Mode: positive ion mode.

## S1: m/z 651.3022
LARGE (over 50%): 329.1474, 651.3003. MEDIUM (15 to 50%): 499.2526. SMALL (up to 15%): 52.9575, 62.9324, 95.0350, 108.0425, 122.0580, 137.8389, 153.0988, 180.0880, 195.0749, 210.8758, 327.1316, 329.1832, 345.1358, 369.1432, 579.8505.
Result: Ion formula probably C34H43N4O9+. Another ion of the same compound would help confirm this. Elutes at 1.4 min.
Peak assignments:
327.1316 = C13H19N4O6+
329.1832 = C14H25N4O5+
651.3003 = C34H43N4O9+ precursor

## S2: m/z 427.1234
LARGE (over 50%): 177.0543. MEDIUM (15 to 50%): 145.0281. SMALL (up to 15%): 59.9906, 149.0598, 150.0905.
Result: Ion formula probably C19H23O11+. Elutes at 1.2 min.
Peak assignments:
145.0281 = C9H5O2+
149.0598 = C9H9O2+
177.0543 = C10H9O3+

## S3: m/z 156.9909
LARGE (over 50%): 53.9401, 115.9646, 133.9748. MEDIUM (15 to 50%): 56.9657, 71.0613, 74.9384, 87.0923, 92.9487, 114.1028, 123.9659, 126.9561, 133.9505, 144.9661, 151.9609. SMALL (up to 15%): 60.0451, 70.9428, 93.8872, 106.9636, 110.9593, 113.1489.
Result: Reads as inorganic or metal-containing ion. Elutes at 3.7 min.

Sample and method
Source: Solanum tuberosum
Acquired on: Orbitrap
This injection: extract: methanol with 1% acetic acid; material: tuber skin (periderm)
